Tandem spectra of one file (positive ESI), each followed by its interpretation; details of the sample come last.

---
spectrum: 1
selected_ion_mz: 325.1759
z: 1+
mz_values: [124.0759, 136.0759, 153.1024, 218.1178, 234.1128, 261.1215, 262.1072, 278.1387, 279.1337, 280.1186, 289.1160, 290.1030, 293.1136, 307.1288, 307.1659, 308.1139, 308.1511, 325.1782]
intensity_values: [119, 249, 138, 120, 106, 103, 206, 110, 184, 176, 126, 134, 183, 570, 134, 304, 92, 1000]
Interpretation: Losses from the precursor: H2O to 307.1659, C2H7N to 280.1186, C2H6O to 279.1337, C3H9NO2 to 234.1128. Low-mass fragments fit 153.1024 C8H13N2O+, 136.0759 C8H10NO+, 124.0759 C7H10NO+. No formula scored well. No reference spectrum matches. tR 2.9 min.

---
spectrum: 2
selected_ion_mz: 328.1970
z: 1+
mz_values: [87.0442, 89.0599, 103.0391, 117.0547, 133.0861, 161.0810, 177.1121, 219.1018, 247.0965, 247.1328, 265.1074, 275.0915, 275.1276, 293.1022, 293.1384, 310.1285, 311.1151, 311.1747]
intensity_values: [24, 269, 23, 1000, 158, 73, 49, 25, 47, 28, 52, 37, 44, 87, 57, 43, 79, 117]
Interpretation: [M+NH4]+ of C13H26O8; a weak lead is COC(=O)COCCOCCOCCOCCOCCO or something close to it. Estimated probability 0.52. tR 3.6 min.
Fragment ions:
- 89.0599: C4H9O2+
- 117.0547: C5H9O3+
- 133.0861: C6H13O3+
- 161.0810: C7H13O4+
- 177.1121: C8H17O4+
Structure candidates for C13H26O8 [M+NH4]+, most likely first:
- COC(=O)COCCOCCOCCOCCOCCO 0.24
- something else 0.76

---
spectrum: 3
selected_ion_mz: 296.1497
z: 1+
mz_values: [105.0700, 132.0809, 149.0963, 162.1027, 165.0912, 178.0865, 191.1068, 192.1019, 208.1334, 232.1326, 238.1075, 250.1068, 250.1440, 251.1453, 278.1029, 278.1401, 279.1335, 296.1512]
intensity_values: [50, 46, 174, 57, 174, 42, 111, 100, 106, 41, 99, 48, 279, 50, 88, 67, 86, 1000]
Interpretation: Likely formula C15H21NO5 ([M+H]+, ion C15H22NO5+). Estimated probability 0.89. tR 3.1 min.
Fragment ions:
- 105.0700: C8H9+
- 132.0809: C9H10N+
- 149.0963: C10H13O+
- 165.0912: C10H13O2+
- 178.0865: C10H12NO2+
- 191.1068: C12H15O2+
- 192.1019: C11H14NO2+
- 208.1334: C12H18NO2+
- 232.1326: C14H18NO2+
- 238.1075: C12H16NO4+
- 250.1068: C13H16NO4+
- 250.1440: C14H20NO3+
- 296.1512: C15H22NO5+ precursor

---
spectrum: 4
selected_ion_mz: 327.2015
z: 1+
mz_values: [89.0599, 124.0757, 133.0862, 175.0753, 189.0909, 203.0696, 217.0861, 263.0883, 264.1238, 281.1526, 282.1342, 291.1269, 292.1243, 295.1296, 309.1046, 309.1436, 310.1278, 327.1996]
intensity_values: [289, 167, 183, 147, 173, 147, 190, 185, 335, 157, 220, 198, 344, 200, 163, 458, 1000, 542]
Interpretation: Low-mass fragments fit 133.0862 C6H13O3+, 124.0757 C7H10NO+, 89.0599 C4H9O2+. No formula scored well. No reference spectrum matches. tR 3.2 min.

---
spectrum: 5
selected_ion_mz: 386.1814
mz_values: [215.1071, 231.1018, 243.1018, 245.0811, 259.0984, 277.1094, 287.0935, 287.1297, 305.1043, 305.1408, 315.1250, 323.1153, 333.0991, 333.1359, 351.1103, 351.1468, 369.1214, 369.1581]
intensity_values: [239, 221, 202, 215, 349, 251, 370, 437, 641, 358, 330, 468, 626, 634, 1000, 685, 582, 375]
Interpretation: Ion formula C18H28NO8+; adduct and structure open. A better scan would help confirm this. tR 3.3 min.

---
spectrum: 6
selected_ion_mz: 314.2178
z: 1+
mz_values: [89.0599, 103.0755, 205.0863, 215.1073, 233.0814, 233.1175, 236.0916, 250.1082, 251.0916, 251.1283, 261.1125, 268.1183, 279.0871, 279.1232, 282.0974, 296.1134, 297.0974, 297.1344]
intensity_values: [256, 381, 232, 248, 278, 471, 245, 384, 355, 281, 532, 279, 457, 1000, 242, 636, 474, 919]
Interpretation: Ion formula C13H32NO7+; adduct and structure open. Some main peaks are unassigned, so the spectrum may be mixed. tR 3.6 min.

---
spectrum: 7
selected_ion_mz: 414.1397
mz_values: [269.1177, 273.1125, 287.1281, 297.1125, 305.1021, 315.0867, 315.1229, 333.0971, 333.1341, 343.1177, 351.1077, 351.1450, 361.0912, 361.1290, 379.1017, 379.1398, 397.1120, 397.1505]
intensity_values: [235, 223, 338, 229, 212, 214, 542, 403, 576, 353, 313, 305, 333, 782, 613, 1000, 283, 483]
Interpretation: Likely formula C18H20O10 ([M+NH4]+, ion C18H24NO10+). Estimated probability 0.92. tR 3.6 min.
Fragment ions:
- 269.1177: C17H17O3+
- 273.1125: C16H17O4+
- 287.1281: C17H19O4+
- 305.1021: C16H17O6+
- 315.0867: C17H15O6+
- 333.0971: C17H17O7+
- 351.1077: C17H19O8+
- 361.0912: C18H17O8+
- 379.1017: C18H19O9+

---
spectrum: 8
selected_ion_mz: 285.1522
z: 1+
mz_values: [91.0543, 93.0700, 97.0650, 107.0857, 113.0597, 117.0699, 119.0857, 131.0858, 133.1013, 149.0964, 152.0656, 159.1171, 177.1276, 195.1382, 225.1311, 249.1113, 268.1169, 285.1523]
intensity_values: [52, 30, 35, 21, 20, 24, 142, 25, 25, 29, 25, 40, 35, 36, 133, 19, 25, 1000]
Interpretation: Tentative composition C15H25O3S+. Estimated probability 0.85. tR 3.7 min.
Fragment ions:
- 91.0543: C7H7+
- 93.0700: C7H9+
- 97.0650: C6H9O+
- 107.0857: C8H11+
- 113.0597: C6H9O2+
- 117.0699: C9H9+
- 119.0857: C9H11+
- 131.0858: C10H11+
- 133.1013: C10H13+
- 149.0964: C10H13O+
- 152.0656: C9H12S+•
- 159.1171: C12H15+
- 177.1276: C12H17O+
- 195.1382: C12H19O2+
- 225.1311: C13H21OS+
- 285.1523: C15H25O3S+ precursor

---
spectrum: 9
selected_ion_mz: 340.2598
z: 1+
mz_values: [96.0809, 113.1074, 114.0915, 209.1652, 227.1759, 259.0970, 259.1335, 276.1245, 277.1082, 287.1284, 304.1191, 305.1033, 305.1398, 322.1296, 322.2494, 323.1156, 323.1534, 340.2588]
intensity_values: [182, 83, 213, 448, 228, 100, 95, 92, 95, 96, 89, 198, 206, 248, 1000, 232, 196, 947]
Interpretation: Likely O=C1CCCCCNC(=O)CCCCCNC(=O)CCCCCN1 (C18H33N3O3, [M+H]+). A better scan would help confirm this. Estimated probability 0.70. tR 3.6 min.
Fragment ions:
- 96.0809: C6H10N+
- 113.1074: C6H13N2+
- 114.0915: C6H12NO+
- 209.1652: C12H21N2O+
- 227.1759: C12H23N2O2+
- 322.2494: C18H32N3O2+
- 340.2588: C18H34N3O3+ precursor
Structure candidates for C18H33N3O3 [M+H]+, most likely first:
- O=C1CCCCCNC(=O)CCCCCNC(=O)CCCCCN1 0.70
- something else 0.30

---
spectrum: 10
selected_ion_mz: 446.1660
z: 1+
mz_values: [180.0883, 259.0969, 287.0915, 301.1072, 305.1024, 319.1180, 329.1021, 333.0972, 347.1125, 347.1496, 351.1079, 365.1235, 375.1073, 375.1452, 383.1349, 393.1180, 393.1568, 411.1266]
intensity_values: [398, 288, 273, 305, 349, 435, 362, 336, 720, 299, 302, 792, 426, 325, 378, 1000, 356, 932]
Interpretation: Likely formula C19H24O11 ([M+NH4]+, ion C19H28NO11+). Estimated probability 0.90. tR 3.4 min.
Fragment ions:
- 287.0915: C16H15O5+
- 301.1072: C17H17O5+
- 305.1024: C16H17O6+
- 319.1180: C17H19O6+
- 329.1021: C18H17O6+
- 333.0972: C17H17O7+
- 347.1125: C18H19O7+
- 351.1079: C17H19O8+
- 365.1235: C18H21O8+
- 375.1073: C19H19O8+
- 383.1349: C18H23O9+
- 393.1180: C19H21O9+

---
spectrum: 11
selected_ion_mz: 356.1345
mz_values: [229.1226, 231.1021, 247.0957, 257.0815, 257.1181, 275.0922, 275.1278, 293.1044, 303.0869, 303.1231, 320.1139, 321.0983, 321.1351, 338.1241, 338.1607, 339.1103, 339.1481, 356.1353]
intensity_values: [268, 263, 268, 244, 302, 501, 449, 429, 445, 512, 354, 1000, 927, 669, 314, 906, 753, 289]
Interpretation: Ion formula C16H22NO8+; adduct and structure open. Estimated probability 0.94. tR 3.1 min.
Fragment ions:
- 229.1226: C15H17O2+
- 231.1021: C14H15O3+
- 257.0815: C15H13O4+
- 275.0922: C15H15O5+
- 303.0869: C16H15O6+
- 320.1139: C16H18NO6+
- 338.1241: C16H20NO7+
- 356.1353: C16H22NO8+ precursor

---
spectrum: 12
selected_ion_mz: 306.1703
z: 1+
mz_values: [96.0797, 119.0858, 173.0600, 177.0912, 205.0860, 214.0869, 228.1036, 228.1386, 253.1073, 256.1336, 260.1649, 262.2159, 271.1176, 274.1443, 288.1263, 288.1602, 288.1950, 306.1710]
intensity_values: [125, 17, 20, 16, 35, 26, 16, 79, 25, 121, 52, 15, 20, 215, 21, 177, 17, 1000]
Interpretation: Likely formula C17H23NO4 ([M+H]+, ion C17H24NO4+). Estimated probability 0.89. tR 3.5 min.
Fragment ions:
- 119.0858: C9H11+
- 173.0600: C11H9O2+
- 177.0912: C11H13O2+
- 205.0860: C12H13O3+
- 228.1386: C15H18NO+
- 256.1336: C16H18NO2+
- 260.1649: C16H22NO2+
- 274.1443: C16H20NO3+
- 288.1602: C17H22NO3+
- 306.1710: C17H24NO4+ precursor

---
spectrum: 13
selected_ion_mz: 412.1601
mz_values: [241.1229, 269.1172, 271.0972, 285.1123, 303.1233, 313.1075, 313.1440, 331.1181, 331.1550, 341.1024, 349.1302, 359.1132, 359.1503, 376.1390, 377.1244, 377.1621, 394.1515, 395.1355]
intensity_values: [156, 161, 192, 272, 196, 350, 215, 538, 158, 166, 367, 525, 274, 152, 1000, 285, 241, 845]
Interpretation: Likely formula C19H22O9 ([M+NH4]+, ion C19H26NO9+). Estimated probability 0.90. tR 3.3 min.
Fragment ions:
- 241.1229: C16H17O2+
- 269.1172: C17H17O3+
- 271.0972: C16H15O4+
- 285.1123: C17H17O4+
- 303.1233: C17H19O5+
- 313.1075: C18H17O5+
- 331.1181: C18H19O6+
- 341.1024: C19H17O6+
- 359.1132: C19H19O7+
- 376.1390: C19H22NO7+
- 377.1244: C19H21O8+

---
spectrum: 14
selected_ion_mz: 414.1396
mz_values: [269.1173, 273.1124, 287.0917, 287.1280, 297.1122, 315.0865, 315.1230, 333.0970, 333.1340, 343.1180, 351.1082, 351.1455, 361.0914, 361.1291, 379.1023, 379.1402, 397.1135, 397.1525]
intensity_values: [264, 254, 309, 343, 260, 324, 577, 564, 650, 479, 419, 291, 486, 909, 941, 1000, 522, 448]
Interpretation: Likely formula C18H20O10 ([M+NH4]+, ion C18H24NO10+). Estimated probability 0.91. tR 3.2 min.
Fragment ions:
- 269.1173: C17H17O3+
- 273.1124: C16H17O4+
- 287.0917: C16H15O5+
- 287.1280: C17H19O4+
- 315.0865: C17H15O6+
- 333.0970: C17H17O7+
- 351.1082: C17H19O8+
- 361.0914: C18H17O8+
- 379.1023: C18H19O9+
- 397.1135: C18H21O10+

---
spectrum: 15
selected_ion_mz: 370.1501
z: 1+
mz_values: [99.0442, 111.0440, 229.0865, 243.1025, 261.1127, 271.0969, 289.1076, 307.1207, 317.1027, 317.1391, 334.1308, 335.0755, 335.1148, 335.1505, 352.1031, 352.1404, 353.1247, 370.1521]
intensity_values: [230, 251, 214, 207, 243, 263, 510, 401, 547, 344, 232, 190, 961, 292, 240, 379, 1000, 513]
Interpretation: Ion formula C17H24NO8+; adduct and structure open. tR 2.9 min.

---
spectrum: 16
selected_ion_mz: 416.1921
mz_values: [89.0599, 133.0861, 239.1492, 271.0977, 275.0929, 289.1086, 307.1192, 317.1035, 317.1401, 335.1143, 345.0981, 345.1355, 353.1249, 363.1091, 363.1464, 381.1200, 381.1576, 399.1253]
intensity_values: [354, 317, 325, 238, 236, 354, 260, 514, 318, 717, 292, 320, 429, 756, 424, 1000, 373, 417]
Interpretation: Likely formula C19H26O9 ([M+NH4]+, ion C19H30NO9+). tR 3.4 min.

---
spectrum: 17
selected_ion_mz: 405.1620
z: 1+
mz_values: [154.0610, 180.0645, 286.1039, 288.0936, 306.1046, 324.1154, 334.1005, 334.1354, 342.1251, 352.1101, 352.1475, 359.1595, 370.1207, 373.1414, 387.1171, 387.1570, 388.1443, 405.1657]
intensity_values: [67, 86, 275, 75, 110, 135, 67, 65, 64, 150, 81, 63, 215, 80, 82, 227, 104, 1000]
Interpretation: Low-mass fragments fit 154.0610 C6H8N3O2+. No formula scored well. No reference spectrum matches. tR 2.9 min.

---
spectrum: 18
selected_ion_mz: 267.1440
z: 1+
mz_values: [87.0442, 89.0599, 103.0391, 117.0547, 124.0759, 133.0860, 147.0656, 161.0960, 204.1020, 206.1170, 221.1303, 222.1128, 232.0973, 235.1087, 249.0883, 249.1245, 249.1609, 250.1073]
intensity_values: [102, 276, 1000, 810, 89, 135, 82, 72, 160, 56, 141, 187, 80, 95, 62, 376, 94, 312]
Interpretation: Low-mass fragments fit 147.0656 C6H11O4+, 133.0860 C6H13O3+, 124.0759 C7H10NO+, 117.0547 C5H9O3+, 103.0391 C4H7O3+, 89.0599 C4H9O2+, 87.0442 C4H7O2+. No formula scored well. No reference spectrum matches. tR 3.1 min.

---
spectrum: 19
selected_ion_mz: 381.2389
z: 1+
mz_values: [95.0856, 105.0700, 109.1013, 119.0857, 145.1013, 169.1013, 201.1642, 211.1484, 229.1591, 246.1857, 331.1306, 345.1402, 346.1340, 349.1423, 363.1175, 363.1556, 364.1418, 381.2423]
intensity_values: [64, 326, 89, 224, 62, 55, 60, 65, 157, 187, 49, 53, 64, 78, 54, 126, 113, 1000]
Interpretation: Low-mass fragments fit 169.1013 C13H13+, 145.1013 C11H13+, 119.0857 C9H11+, 109.1013 C8H13+, 105.0700 C8H9+, 95.0856 C7H11+. Candidate ion formulas, none certain: C20H33N2O5+ (score 0.20, explains 57%). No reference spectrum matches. tR 3.5 min.

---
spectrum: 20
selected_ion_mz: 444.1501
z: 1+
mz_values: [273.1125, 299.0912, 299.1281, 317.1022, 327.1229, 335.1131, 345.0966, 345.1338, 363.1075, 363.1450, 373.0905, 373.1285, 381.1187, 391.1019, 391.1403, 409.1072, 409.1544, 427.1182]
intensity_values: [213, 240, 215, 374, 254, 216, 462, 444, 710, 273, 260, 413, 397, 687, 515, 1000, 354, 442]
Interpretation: Likely formula C19H22O11 ([M+NH4]+, ion C19H26NO11+). Estimated probability 0.98. tR 3.0 min.
Fragment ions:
- 273.1125: C16H17O4+
- 299.0912: C17H15O5+
- 299.1281: C18H19O4+
- 317.1022: C17H17O6+
- 335.1131: C17H19O7+
- 345.0966: C18H17O7+
- 363.1075: C18H19O8+
- 381.1187: C18H21O9+
- 391.1019: C19H19O9+

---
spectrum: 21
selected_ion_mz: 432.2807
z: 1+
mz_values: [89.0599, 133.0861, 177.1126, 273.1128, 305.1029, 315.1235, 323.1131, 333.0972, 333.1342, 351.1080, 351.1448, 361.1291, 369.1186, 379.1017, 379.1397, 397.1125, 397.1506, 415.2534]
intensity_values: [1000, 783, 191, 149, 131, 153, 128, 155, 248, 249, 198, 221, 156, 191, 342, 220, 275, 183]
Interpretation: [M+NH4]+ of C18H38O10; probably Nonaethylene glycol, OCCOCCOCCOCCOCCOCCOCCOCCOCCO or a near isomer. Some main peaks are unassigned, so the spectrum may be mixed. tR 3.8 min.

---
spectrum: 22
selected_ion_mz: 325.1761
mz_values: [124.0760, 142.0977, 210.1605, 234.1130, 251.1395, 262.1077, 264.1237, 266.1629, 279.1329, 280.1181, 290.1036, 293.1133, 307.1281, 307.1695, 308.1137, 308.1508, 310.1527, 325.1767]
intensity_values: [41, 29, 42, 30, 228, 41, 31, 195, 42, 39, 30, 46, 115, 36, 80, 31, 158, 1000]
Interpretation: Tentative composition C16H25N2O5+. Estimated probability 0.69. tR 3.4 min.
Fragment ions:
- 124.0760: C7H10NO+
- 234.1130: C13H16NO3+
- 251.1395: C13H19N2O3+
- 262.1077: C14H16NO4+
- 264.1237: C14H18NO4+
- 266.1629: C14H22N2O3+•
- 280.1181: C14H18NO5+
- 310.1527: C15H22N2O5+•
- 325.1767: C16H25N2O5+ precursor

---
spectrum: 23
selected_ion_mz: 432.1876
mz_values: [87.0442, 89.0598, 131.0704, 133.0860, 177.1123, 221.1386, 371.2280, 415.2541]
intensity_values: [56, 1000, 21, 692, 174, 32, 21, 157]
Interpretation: Tentative composition C19H30NO10+. Estimated probability 0.81. tR 3.7 min.
Fragment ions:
- 87.0442: C4H7O2+
- 89.0598: C4H9O2+
- 133.0860: C6H13O3+
- 177.1123: C8H17O4+

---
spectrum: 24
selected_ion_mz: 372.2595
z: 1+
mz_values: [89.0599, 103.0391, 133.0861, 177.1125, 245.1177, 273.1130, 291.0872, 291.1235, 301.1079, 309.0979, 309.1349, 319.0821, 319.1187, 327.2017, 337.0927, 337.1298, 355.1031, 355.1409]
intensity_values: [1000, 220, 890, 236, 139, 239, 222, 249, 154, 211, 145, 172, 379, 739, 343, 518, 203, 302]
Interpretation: Ion formula C16H38NO8+; adduct and structure open. A better scan would help confirm this. Some main peaks are unassigned, so the spectrum may be mixed. tR 3.2 min.

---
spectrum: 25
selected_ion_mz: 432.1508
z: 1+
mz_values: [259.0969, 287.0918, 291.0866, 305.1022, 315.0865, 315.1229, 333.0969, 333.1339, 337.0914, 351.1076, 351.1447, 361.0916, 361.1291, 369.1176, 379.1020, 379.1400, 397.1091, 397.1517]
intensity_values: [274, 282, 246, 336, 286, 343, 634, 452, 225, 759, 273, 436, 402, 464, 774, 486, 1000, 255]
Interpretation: Likely formula C18H22O11 ([M+NH4]+, ion C18H26NO11+). Estimated probability 0.92. tR 3.0 min.
Fragment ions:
- 259.0969: C15H15O4+
- 287.0918: C16H15O5+
- 291.0866: C15H15O6+
- 305.1022: C16H17O6+
- 315.0865: C17H15O6+
- 333.0969: C17H17O7+
- 337.0914: C16H17O8+
- 351.1076: C17H19O8+
- 361.0916: C18H17O8+
- 369.1176: C17H21O9+
- 379.1020: C18H19O9+

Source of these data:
Source given for the study: Ocean Environmental Samples
Acquired on: Q Exactive
This injection: method: Q Exactive
Study: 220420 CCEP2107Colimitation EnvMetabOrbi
Tags: Ocean
Repository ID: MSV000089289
